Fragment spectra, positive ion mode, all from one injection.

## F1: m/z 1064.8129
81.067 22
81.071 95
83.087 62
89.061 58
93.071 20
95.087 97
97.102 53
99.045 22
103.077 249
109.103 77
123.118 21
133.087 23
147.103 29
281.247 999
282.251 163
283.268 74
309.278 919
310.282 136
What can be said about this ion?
Fragments with one fitting formula: 109.103 C8H13+, 97.102 C7H13+, 95.087 C7H11+, 89.061 C4H9O2+, 83.087 C6H11+, 81.071 C6H9+. No formula scored well. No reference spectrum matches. RT 8.9 min.

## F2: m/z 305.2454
81.071 122 C6H9+
85.102 103 C6H13+
89.061 299
90.978 237
95.087 83 C7H11+
107.072 110
109.102 78 C8H13+
111.045 93 C6H7O2+
119.087 88 C9H11+
135.118 85 C10H15+
155.072 113
173.082 83
177.165 75 C13H21+
201.166 291 C15H21+
217.110 86
269.229 177 C20H29+ (2 H2O lost)
287.242 352
305.245 999
Best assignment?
Ion formula probably C20H33O2+. This scan alone may not settle the call. (p = 0.84). RT 7.5 min.
Ranked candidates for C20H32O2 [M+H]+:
Copalic acid, C=C1CCC2C(C)(C)CCCC2(C)C1CCC(C)=CC(=O)O: 11%
CC1(C=O)CCCC2(C)C1CCC13CC(CO)C(CCC12)C3: 3%
something else: 86%

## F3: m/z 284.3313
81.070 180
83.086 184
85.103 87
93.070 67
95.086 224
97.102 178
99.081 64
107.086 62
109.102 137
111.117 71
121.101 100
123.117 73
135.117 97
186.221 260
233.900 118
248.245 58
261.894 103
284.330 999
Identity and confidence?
Fragments with one fitting formula: 85.103 C6H13+, 83.086 C6H11+. Ranked ion formulas (unconfirmed): C19H42N+ (score 0.46, explains 75%). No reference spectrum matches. RT 7.6 min.

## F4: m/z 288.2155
81.070 300 C6H9+
95.087 135 C7H11+
109.103 213 C8H13+
114.092 399 C6H12NO+
119.086 262 C9H11+
121.102 71 C9H13+
128.144 438 C8H18N+
147.118 79 C11H15+
158.117 999 C8H16NO2+
163.150 130 C12H19+
196.207 91 C13H26N+ (C2H4O4 lost)
215.182 75
237.897 145
242.211 450 C14H28NO2+ (CH2O2 lost)
242.876 137
243.215 96
264.895 80
271.242 489
Annotation?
Ion formula probably C15H30NO4+. (p = 0.50). RT 8.4 min.

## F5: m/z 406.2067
81.020 62 CH5O4+
83.051 62 C5H7O+
89.061 29
101.061 22
111.044 121 C6H7O2+
129.056 28
129.092 22
155.070 901 C8H11O3+
156.074 97
173.081 330 C8H13O4+
174.086 22
217.107 136 C10H17O5+
250.181 100 C15H24NO2+
261.137 56
345.160 66 C16H25O8+ (C2H7NO lost)
361.276 30
389.180 999 C18H29O9+ (NH3 lost)
390.183 252
Identity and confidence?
Tentatively 1,4,7,14,17-pentaoxacyclotricosane-8,13,18,23-tetrone, O=C1CCCCC(=O)OCCOC(=O)CCCCC(=O)OCCOCCO1 or a related isomer (C18H28O9, [M+NH4]+). (p = 0.51). RT 8.2 min.
Ranked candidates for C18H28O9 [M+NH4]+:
1,4,7,14,17-pentaoxacyclotricosane-8,13,18,23-tetrone, O=C1CCCCC(=O)OCCOC(=O)CCCCC(=O)OCCOCCO1: 36%
something else: 64%

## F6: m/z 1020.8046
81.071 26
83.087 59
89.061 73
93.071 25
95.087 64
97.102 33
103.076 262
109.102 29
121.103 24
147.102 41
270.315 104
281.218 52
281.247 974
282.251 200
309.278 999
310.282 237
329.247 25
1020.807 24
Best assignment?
Fragments with one fitting formula: 95.087 C7H11+, 89.061 C4H9O2+, 83.087 C6H11+. No formula scored well. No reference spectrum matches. RT 9.0 min.

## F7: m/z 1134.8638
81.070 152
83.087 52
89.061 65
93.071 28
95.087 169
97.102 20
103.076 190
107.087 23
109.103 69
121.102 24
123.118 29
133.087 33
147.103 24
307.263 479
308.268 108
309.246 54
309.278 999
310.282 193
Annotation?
Fragments with one fitting formula: 109.103 C8H13+, 95.087 C7H11+, 89.061 C4H9O2+, 83.087 C6H11+. No formula scored well. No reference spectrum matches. RT 8.9 min.

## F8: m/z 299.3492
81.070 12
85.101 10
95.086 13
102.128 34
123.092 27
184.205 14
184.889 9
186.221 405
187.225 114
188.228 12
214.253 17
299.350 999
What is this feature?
Ion formula probably C20H44N+. The selected precursor is its M+1 isotope peak. (p = 0.77). RT 9.0 min.

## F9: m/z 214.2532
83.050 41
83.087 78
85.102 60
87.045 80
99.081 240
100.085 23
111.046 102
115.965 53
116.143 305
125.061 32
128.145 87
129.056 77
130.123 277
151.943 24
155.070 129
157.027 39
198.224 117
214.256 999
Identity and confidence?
Ion formula probably C14H32N+. The call may need more than this one scan. RT 8.1 min.

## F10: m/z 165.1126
83.061 357 C4H7N2+ (C4H6N2 lost)
97.077 179 C5H9N2+ (C3H4N2 lost)
98.072 144 C4H8N3+ (C4H5N lost)
107.061 249 C6H7N2+ (C2H6N2 lost)
109.077 279 C6H9N2+ (C2H4N2 lost)
111.092 194 C6H11N2+ (C2H2N2 lost)
115.964 984
116.972 359
122.071 333 C6H8N3+ (C2H5N lost)
123.093 206 C7H11N2+ (CH2N2 lost)
124.087 999 C6H10N3+ (C2H3N lost)
125.082 736 C5H9N4+ (C3H4 lost)
133.975 443
142.969 298
148.087 419 C8H10N3+ (NH3 lost)
149.073 128
150.102 218
165.113 686 C8H13N4+ (precursor)
Best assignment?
Ion formula probably C8H13N4+. (p = 0.85). RT 9.0 min.

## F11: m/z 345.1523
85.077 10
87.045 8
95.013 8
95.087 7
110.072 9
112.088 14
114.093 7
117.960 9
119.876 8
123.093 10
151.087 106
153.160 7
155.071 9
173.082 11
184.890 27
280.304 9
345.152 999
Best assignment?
Ion formula probably C14H26NaO8+. Another ion of the same compound would help confirm this. RT 9.1 min.

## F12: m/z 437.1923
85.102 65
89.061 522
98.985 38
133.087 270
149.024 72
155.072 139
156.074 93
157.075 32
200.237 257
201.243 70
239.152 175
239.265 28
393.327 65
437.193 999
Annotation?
Fragments with one fitting formula: 89.061 C4H9O2+, 85.102 C6H13+. Commonly read as 89.061 (polyethylene glycol unit), though other structures fit. No formula scored well. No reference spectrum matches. RT 7.8 min.

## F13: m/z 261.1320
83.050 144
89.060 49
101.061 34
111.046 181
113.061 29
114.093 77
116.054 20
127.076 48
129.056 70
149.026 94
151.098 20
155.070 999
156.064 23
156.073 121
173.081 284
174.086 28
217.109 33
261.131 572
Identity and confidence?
Likely magnesium adduct ion: MgC12H19N3O2+. (p = 0.65). RT 8.6 min.

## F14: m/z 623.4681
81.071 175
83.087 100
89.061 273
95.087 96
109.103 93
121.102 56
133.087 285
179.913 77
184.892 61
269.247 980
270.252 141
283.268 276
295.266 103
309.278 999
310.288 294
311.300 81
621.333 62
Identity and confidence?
Fragments with one fitting formula: 121.102 C9H13+, 109.103 C8H13+, 95.087 C7H11+, 89.061 C4H9O2+, 83.087 C6H11+, 81.071 C6H9+. Commonly read as 89.061 (polyethylene glycol unit), though other structures fit. No formula scored well. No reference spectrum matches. RT 8.8 min.

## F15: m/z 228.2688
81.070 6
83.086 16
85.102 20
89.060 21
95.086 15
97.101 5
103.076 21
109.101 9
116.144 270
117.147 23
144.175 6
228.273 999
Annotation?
Ranked ion formulas (unconfirmed): C15H34N+ (score 0.59, explains 74%). The first would be C15H33N as [M+H]+. Assuming C15H34N+: fragment formulas: 116.144 C7H18N+, 85.102 C6H13+, 83.086 C6H11+. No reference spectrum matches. RT 7.4 min.

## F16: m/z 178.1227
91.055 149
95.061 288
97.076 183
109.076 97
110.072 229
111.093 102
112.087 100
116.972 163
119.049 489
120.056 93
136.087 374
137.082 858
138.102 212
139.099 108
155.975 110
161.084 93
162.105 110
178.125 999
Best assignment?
The ion is C11H16NO+. RT 9.0 min.

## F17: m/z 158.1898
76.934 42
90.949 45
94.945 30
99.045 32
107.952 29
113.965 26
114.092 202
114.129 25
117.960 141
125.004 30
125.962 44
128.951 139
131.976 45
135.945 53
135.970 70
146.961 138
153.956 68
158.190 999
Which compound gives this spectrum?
Ion formula probably C10H24N+. The call may need more than this one scan. RT 7.3 min.

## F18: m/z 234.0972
81.071 191 C6H9+
83.050 130 C5H7O+
88.023 206
89.061 174 C4H9O2+
95.087 222 C7H11+
101.060 316 C5H9O2+
109.103 145 C8H13+
111.044 483 C6H7O2+
128.072 159 C6H10NO2+
129.055 257 C6H9O3+
147.067 172 C6H11O4+ (C3H5NO2 lost)
155.070 707 C8H11O3+ (CH5NO3 lost)
171.067 213 C8H11O4+ (CH5NO2 lost)
173.081 999 C8H13O4+ (CH3NO2 lost)
188.092 916 C8H14NO4+ (CH2O2 lost)
190.001 331
217.110 562
234.101 388 C9H16NO6+ (precursor)
Annotation?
Likely formula C9H15NO6 ([M+H]+, ion C9H16NO6+). (p = 0.73). RT 7.7 min.

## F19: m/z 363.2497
87.045 20
89.061 23
90.977 16
99.118 24
147.128 16
149.023 999 C8H5O3+
150.029 89
155.072 27
167.036 18
189.066 17
200.240 96
251.128 32
301.149 32
317.285 56
319.159 48
324.310 15
339.168 26
340.169 61
Identity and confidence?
Tentatively Diheptyl phthalate, CCCCCCCOC(=O)c1ccccc1C(=O)OCCCCCCC or a related isomer (C22H34O4, [M+H]+). (p = 0.54). RT 8.6 min.
Ranked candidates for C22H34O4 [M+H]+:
Diheptyl phthalate, CCCCCCCOC(=O)c1ccccc1C(=O)OCCCCCCC: 14%
Diisoheptyl phthalate, CC(C)CCCCOC(=O)c1ccccc1C(=O)OCCCCC(C)C: 5%
2-O-nonyl 1-O-pentyl benzene-1,2-dicarboxylate, CCCCCCCCCOC(=O)c1ccccc1C(=O)OCCCCC: 4%
2-tetradecoxycarbonylbenzoic acid, CCCCCCCCCCCCCCOC(=O)c1ccccc1C(=O)O: 3%
something else: 74%

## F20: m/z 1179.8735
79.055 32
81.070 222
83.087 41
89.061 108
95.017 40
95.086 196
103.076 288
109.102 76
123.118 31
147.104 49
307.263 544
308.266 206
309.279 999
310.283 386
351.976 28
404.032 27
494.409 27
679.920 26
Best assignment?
Fragments with one fitting formula: 109.102 C8H13+, 89.061 C4H9O2+. No formula scored well. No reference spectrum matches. RT 8.8 min.

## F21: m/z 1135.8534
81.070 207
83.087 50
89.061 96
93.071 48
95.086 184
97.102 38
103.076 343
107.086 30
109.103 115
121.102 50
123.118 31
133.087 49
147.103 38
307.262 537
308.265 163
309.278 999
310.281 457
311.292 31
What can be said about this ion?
Fragments with one fitting formula: 109.103 C8H13+, 89.061 C4H9O2+. No formula scored well. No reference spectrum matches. RT 8.8 min.

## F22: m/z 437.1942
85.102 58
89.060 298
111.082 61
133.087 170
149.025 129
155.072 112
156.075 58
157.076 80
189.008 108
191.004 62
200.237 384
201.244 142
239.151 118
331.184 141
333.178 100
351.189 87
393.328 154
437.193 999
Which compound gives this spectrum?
Fragments with one fitting formula: 89.060 C4H9O2+, 85.102 C6H13+. Commonly read as 89.060 (polyethylene glycol unit), though other structures fit. No formula scored well. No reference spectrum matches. RT 8.4 min.

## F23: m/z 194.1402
85.077 231 C4H9N2+
97.076 218 C5H9N2+ (C4H7N3 lost)
109.076 246 C6H9N2+ (C3H7N3 lost)
110.072 373 C5H8N3+ (C4H8N2 lost)
111.092 651 C6H11N2+ (C3H5N3 lost)
112.087 588 C5H10N3+ (C4H6N2 lost)
114.103 263 C5H12N3+ (C4H4N2 lost)
135.044 999
136.087 510 C7H10N3+ (C2H6N2 lost)
137.109 236 C8H13N2+ (CH3N3 lost)
138.104 239 C7H12N3+ (C2H4N2 lost)
149.082 192 C7H9N4+ (C2H7N lost)
151.098 383 C7H11N4+ (C2H5N lost)
152.120 209 C8H14N3+ (CH2N2 lost)
153.113 553 C7H13N4+ (C2H3N lost)
177.113 232
179.129 178
194.142 720 C9H16N5+ (precursor)
Annotation?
The ion is C9H16N5+. (p = 0.99). RT 9.0 min.

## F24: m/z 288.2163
81.071 83 C6H9+
110.072 42
111.093 41
112.088 36
114.093 135 C6H12NO+
126.104 34
128.143 406 C8H18N+
158.118 256 C8H16NO2+
196.208 114 C13H26N+ (C2H4O4 lost)
198.223 44 C13H28N+ (C2H2O4 lost)
236.899 79
237.897 108
242.211 481 C14H28NO2+ (CH2O2 lost)
243.218 100
255.909 33
264.895 40
265.893 85
288.217 999 C15H30NO4+ (precursor)
What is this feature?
Ion formula probably C15H30NO4+. This scan alone may not settle the call. (p = 0.70). RT 9.2 min.

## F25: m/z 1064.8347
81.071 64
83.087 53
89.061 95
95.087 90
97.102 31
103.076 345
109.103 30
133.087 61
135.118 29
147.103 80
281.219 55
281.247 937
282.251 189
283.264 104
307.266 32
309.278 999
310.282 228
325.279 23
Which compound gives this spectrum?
Fragments with one fitting formula: 95.087 C7H11+, 89.061 C4H9O2+, 83.087 C6H11+, 81.071 C6H9+. No formula scored well. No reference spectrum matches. RT 9.0 min.

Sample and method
Acquired on: Q Exactive
Preparation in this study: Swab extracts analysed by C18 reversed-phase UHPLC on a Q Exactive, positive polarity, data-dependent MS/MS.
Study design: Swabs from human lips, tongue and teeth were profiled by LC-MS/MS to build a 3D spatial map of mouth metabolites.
Method: C18 RP-UHPLC, Q Exactive, positive mode
Run type: standard
Study: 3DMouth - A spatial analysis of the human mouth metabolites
Tags: Human, Swab, Mouth, Teeth
